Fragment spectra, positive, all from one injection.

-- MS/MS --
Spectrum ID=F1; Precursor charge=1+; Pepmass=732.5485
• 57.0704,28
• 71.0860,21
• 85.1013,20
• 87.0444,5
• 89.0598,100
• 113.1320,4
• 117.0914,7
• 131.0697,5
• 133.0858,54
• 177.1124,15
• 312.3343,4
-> Tentatively CCCCCCCCCCCCOCCOCCOCCOCCOCCOCCOCCOCCOCCOCCOCCOCCO or a related isomer (C36H74O13, [M+NH4]+). (p = 0.55). It comes off at 13.2 min.
Annotated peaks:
  m/z 57.0704 C4H9+
  m/z 71.0860 C5H11+
  m/z 85.1013 C6H13+
  m/z 87.0444 C4H7O2+
  m/z 89.0598 C4H9O2+
  m/z 113.1320 C8H17+
  m/z 117.0914 C6H13O2+
  m/z 131.0697 C6H11O3+
  m/z 133.0858 C6H13O3+
  m/z 177.1124 C8H17O4+
Possible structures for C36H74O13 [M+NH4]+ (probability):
  CCCCCCCCCCCCOCCOCCOCCOCCOCCOCCOCCOCCOCCOCCOCCOCCO: 55%
  something else: 45%

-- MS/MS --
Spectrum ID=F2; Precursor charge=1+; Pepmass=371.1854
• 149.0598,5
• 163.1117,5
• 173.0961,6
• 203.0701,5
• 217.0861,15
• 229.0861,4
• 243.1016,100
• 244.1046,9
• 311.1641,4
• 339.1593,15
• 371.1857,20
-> Likely formula C22H26O5 ([M+H]+, ion C22H27O5+). (p = 0.82). It comes off at 13.5 min.
Annotated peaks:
  m/z 149.0598 C9H9O2+
  m/z 163.1117 C11H15O+
  m/z 173.0961 C12H13O+ (loss of C10H14O4)
  m/z 203.0701 C12H11O3+ (loss of C10H16O2)
  m/z 217.0861 C13H13O3+ (loss of C9H14O2)
  m/z 229.0861 C14H13O3+ (loss of C8H14O2)
  m/z 243.1016 C15H15O3+ (loss of C7H12O2)
  m/z 311.1641 C20H23O3+ (loss of C2H4O2)
  m/z 339.1593 C21H23O4+ (loss of CH4O)
  m/z 371.1857 C22H27O5+ (precursor)

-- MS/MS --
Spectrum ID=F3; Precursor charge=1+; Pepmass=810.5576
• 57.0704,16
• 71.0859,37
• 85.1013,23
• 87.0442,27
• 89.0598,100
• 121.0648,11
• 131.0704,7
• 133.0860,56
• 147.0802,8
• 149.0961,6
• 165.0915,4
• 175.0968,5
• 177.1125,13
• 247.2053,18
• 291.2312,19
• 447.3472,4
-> Tentatively CCCCCCCCCc1ccc(OCCOCCOCCOCCOCCOCCOCCOCCOCCOCCOCCOCCOCCO)cc1 or a related isomer (C41H76O14, [M+NH4]+). (p = 0.52). It comes off at 12.7 min.
Annotated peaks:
  m/z 57.0704 C4H9+
  m/z 71.0859 C5H11+
  m/z 85.1013 C6H13+
  m/z 87.0442 C4H7O2+
  m/z 89.0598 C4H9O2+
  m/z 121.0648 C8H9O+
  m/z 131.0704 C6H11O3+
  m/z 133.0860 C6H13O3+
  m/z 147.0802 C10H11O+
  m/z 149.0961 C10H13O+
  m/z 165.0915 C10H13O2+
  m/z 175.0968 C8H15O4+
  m/z 177.1125 C8H17O4+
  m/z 247.2053 C17H27O+
  m/z 291.2312 C19H31O2+
Possible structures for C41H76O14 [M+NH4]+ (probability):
  CCCCCCCCCc1ccc(OCCOCCOCCOCCOCCOCCOCCOCCOCCOCCOCCOCCOCCO)cc1: 23%
  CCCCCCC(C)(C)c1ccc(OCCOCCOCCOCCOCCOCCOCCOCCOCCOCCOCCOCCOCCO)cc1: 5%
  CCC(C)CCC(CC)c1ccc(OCCOCCOCCOCCOCCOCCOCCOCCOCCOCCOCCOCCOCCO)cc1: 5%
  CCCCCC(C)(CC)c1ccc(OCCOCCOCCOCCOCCOCCOCCOCCOCCOCCOCCOCCOCCO)cc1: 3%
  something else: 64%

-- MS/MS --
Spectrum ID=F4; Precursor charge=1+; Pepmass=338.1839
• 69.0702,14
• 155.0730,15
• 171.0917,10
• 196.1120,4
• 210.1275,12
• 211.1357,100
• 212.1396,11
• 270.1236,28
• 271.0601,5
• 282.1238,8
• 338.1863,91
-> Small ions: 171.0917 C11H11N2+, 69.0702 C5H9+. It comes off at 12.8 min.

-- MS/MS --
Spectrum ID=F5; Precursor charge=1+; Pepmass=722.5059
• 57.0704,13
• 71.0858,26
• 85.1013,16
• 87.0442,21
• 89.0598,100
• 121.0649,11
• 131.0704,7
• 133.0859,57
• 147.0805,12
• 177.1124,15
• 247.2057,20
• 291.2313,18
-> Tentatively CCCCCCCCCc1ccc(OCCOCCOCCOCCOCCOCCOCCOCCOCCOCCOCCO)cc1 or a related isomer (C37H68O12, [M+NH4]+). Class: Phenol ethers. (p = 0.53). It comes off at 12.9 min.
Annotated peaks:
  m/z 57.0704 C4H9+
  m/z 71.0858 C5H11+
  m/z 85.1013 C6H13+
  m/z 87.0442 C4H7O2+
  m/z 89.0598 C4H9O2+
  m/z 121.0649 C8H9O+
  m/z 131.0704 C6H11O3+
  m/z 133.0859 C6H13O3+
  m/z 147.0805 C10H11O+
  m/z 177.1124 C8H17O4+
  m/z 247.2057 C17H27O+
  m/z 291.2313 C19H31O2+
Possible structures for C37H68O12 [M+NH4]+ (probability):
  CCCCCCCCCc1ccc(OCCOCCOCCOCCOCCOCCOCCOCCOCCOCCOCCO)cc1: 37%
  CCCCCCC(C)(C)c1ccc(OCCOCCOCCOCCOCCOCCOCCOCCOCCOCCOCCO)cc1: 11%
  CCC(C)CCC(CC)c1ccc(OCCOCCOCCOCCOCCOCCOCCOCCOCCOCCOCCO)cc1: 6%
  something else: 46%

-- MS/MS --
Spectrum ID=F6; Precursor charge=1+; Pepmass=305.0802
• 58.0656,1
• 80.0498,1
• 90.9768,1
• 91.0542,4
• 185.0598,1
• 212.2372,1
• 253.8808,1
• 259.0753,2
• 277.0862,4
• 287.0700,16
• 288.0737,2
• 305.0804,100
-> Likely formula C19H12O4 ([M+H]+, ion C19H13O4+). (p = 0.83). It comes off at 13.5 min.
Annotated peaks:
  m/z 91.0542 C7H7+
  m/z 185.0598 C12H9O2+ (loss of C7H4O2)
  m/z 259.0753 C18H11O2+ (loss of CH2O2)
  m/z 277.0862 C18H13O3+ (loss of CO)
  m/z 287.0700 C19H11O3+ (loss of H2O)
  m/z 305.0804 C19H13O4+ (precursor)

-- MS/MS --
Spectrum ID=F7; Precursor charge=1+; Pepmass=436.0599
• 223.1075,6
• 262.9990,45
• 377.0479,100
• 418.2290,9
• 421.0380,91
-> No annotation. It comes off at 13.5 min.

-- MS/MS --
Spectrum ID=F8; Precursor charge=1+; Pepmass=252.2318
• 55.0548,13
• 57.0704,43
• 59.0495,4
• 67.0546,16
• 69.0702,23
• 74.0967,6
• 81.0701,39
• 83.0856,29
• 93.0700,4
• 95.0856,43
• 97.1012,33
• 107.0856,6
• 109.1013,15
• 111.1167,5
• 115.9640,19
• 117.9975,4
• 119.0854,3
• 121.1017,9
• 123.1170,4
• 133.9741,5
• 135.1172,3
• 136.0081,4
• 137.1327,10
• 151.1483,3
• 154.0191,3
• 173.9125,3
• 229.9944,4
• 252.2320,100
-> A weak lead: FA 12:2 amide of isobutylamine, C16H29NO, [M+H]+. (p = 0.50). It comes off at 12.6 min.
Annotated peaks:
  m/z 55.0548 C4H7+ (loss of C12H23NO)
  m/z 57.0704 C4H9+ (loss of C12H21NO)
  m/z 59.0495 C3H7O+ (loss of C13H23N)
  m/z 67.0546 C5H7+ (loss of C11H23NO)
  m/z 69.0702 C5H9+ (loss of C11H21NO)
  m/z 74.0967 C4H12N+ (loss of C12H18O)
  m/z 81.0701 C6H9+ (loss of C10H21NO)
  m/z 83.0856 C6H11+ (loss of C10H19NO)
  m/z 93.0700 C7H9+ (loss of C9H21NO)
  m/z 95.0856 C7H11+ (loss of C9H19NO)
  m/z 97.1012 C7H13+ (loss of C9H17NO)
  m/z 107.0856 C8H11+ (loss of C8H19NO)
  m/z 109.1013 C8H13+ (loss of C8H17NO)
  m/z 111.1167 C8H15+ (loss of C8H15NO)
  m/z 119.0854 C9H11+ (loss of C7H19NO)
  m/z 121.1017 C9H13+ (loss of C7H17NO)
  m/z 123.1170 C9H15+ (loss of C7H15NO)
  m/z 135.1172 C10H15+ (loss of C6H15NO)
  m/z 137.1327 C10H17+ (loss of C6H13NO)
  m/z 151.1483 C11H19+ (loss of C5H11NO)
  m/z 252.2320 C16H30NO+ (precursor)

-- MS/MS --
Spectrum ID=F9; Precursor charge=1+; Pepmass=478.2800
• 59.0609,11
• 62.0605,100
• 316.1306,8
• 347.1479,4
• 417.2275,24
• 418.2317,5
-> Small ions: 62.0605 C2H8NO+, 59.0609 C2H7N2+. It comes off at 13.1 min.

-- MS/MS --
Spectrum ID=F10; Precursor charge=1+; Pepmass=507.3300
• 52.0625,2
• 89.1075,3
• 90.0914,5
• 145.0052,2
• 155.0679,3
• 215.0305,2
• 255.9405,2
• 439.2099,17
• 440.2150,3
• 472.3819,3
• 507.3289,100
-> Ion formula C27H48NaO7+; adduct and structure open. This ion alone may not settle the call. It comes off at 13.0 min.

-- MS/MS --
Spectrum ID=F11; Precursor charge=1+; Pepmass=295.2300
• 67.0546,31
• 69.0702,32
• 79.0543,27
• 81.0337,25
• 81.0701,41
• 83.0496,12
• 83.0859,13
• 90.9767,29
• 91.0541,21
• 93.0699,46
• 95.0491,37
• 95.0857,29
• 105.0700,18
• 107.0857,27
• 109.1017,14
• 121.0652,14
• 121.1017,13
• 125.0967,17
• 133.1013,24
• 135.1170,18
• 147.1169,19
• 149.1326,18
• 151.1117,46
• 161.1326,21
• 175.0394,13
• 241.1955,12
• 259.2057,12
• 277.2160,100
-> Small ions: 95.0857 C7H11+, 95.0491 C6H7O+, 93.0699 C7H9+, 91.0541 C7H7+, 83.0859 C6H11+, 83.0496 C5H7O+, 81.0701 C6H9+, 81.0337 C5H5O+, 79.0543 C6H7+, 69.0702 C5H9+, 67.0546 C5H7+. Possible markers: 91.0541 (benzyl or tropylium). It comes off at 12.6 min.

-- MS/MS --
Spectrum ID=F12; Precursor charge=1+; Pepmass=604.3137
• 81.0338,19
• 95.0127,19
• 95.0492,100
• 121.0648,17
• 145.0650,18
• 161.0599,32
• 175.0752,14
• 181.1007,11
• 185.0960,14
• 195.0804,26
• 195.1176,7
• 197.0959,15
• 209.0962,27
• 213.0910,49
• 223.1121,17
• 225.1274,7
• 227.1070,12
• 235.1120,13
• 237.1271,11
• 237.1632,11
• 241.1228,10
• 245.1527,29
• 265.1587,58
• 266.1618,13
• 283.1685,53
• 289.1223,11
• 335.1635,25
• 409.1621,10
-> Small ions: 121.0648 C8H9O+, 95.0492 C6H7O+, 95.0127 C5H3O2+, 81.0338 C5H5O+. Ranked ion formulas (unconfirmed): C32H46NO10+ (score 0.16, explains 96%). It comes off at 13.3 min.

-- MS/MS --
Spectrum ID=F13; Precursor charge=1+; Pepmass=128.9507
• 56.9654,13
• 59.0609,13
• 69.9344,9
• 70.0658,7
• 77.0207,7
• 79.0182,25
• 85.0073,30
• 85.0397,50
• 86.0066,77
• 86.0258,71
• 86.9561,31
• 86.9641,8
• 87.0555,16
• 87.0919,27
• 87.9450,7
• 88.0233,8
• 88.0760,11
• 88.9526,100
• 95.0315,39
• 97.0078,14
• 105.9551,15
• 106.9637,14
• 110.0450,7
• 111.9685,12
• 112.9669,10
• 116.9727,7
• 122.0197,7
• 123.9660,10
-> Unassigned. It comes off at 13.4 min.

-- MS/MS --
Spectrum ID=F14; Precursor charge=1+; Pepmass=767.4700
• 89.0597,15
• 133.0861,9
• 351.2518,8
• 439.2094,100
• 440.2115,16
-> Small ions: 133.0861 C6H13O3+, 89.0597 C4H9O2+. Possible markers: 89.0597 (polyethylene glycol unit). It comes off at 13.1 min.

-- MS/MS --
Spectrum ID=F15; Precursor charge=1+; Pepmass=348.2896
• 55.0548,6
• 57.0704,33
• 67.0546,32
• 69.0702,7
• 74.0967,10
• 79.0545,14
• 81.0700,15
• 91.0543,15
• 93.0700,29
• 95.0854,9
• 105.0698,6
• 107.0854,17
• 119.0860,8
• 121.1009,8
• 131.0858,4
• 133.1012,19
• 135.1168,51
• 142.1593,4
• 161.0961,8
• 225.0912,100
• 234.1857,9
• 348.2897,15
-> Tentative composition C22H38NO2+. (p = 0.83). It comes off at 13.5 min.
Annotated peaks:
  m/z 55.0548 C4H7+
  m/z 57.0704 C4H9+
  m/z 67.0546 C5H7+
  m/z 69.0702 C5H9+
  m/z 74.0967 C4H12N+
  m/z 79.0545 C6H7+
  m/z 81.0700 C6H9+
  m/z 91.0543 C7H7+
  m/z 93.0700 C7H9+
  m/z 95.0854 C7H11+
  m/z 105.0698 C8H9+
  m/z 107.0854 C8H11+
  m/z 119.0860 C9H11+
  m/z 121.1009 C9H13+
  m/z 131.0858 C10H11+
  m/z 133.1012 C10H13+
  m/z 135.1168 C10H15+
  m/z 142.1593 C9H20N+
  m/z 161.0961 C11H13O+ (loss of C11H25NO)
  m/z 234.1857 C15H24NO+ (loss of C7H14O)
  m/z 348.2897 C22H38NO2+ (precursor)

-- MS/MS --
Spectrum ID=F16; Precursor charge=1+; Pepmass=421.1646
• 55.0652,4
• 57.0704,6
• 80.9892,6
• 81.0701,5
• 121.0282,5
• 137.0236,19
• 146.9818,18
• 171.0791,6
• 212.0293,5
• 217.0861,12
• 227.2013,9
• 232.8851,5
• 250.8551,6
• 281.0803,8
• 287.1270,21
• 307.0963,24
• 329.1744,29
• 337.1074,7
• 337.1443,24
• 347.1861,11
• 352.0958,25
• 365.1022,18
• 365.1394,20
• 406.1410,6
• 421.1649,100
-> Tentative composition C25H25O6+. (p = 0.76). It comes off at 12.6 min.
Annotated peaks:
  m/z 57.0704 C4H9+
  m/z 81.0701 C6H9+
  m/z 121.0282 C7H5O2+
  m/z 137.0236 C7H5O3+
  m/z 217.0861 C13H13O3+
  m/z 281.0803 C17H13O4+ (loss of C8H12O2)
  m/z 287.1270 C17H19O4+ (loss of C8H6O2)
  m/z 307.0963 C19H15O4+ (loss of C6H10O2)
  m/z 337.1074 C20H17O5+ (loss of C5H8O)
  m/z 337.1443 C21H21O4+ (loss of C4H4O2)
  m/z 352.0958 C20H16O6+•
  m/z 365.1022 C21H17O6+ (loss of C4H8)
  m/z 365.1394 C22H21O5+ (loss of C3H4O)
  m/z 406.1410 C24H22O6+•
  m/z 421.1649 C25H25O6+ (precursor)
Possible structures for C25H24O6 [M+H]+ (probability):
  CC(C)=CCc1cc(-c2cc(=O)c3c(O)cc4c(c3o2)C=CC(C)(C)O4)cc(O)c1O: 11%
  something else: 89%

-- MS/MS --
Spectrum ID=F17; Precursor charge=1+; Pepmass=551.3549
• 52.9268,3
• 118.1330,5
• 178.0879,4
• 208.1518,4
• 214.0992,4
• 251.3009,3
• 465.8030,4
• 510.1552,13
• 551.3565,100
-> Ion formula C29H52NaO8+; adduct and structure open. This ion alone may not settle the call. It comes off at 13.0 min.

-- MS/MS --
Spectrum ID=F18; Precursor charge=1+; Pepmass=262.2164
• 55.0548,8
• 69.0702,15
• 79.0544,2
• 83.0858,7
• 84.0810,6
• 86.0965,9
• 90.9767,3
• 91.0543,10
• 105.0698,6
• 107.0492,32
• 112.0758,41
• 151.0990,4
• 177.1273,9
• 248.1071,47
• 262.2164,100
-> Ion formula C17H28NO+; adduct and structure open. (p = 0.98). It comes off at 13.3 min.
Annotated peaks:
  m/z 55.0548 C4H7+
  m/z 69.0702 C5H9+ (loss of C12H19NO)
  m/z 79.0544 C6H7+ (loss of C11H21NO)
  m/z 83.0858 C6H11+ (loss of C11H17NO)
  m/z 84.0810 C5H10N+ (loss of C12H18O)
  m/z 86.0965 C5H12N+ (loss of C12H16O)
  m/z 91.0543 C7H7+ (loss of C10H21NO)
  m/z 105.0698 C8H9+ (loss of C9H19NO)
  m/z 107.0492 C7H7O+ (loss of C10H21N)
  m/z 112.0758 C6H10NO+ (loss of C11H18)
  m/z 177.1273 C12H17O+ (loss of C5H11N)
  m/z 262.2164 C17H28NO+ (precursor)

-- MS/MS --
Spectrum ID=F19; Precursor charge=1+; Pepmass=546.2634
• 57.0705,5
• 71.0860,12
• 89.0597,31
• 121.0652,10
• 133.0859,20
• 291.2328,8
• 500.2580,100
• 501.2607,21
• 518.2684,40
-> Neutral losses: CO to 518.2684, CH2O2 to 500.2580. Small ions: 133.0859 C6H13O3+, 121.0652 C8H9O+, 89.0597 C4H9O2+, 71.0860 C5H11+. Possible markers: 133.0859 (polyethylene glycol unit), 89.0597 (polyethylene glycol unit). It comes off at 12.8 min.

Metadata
Acquired on: Q-Exactive plus
Run type: standard
Dose: concentration level 1
Material: NIH standard mixture
Method: MS1 resolution 17K, TOP4
Data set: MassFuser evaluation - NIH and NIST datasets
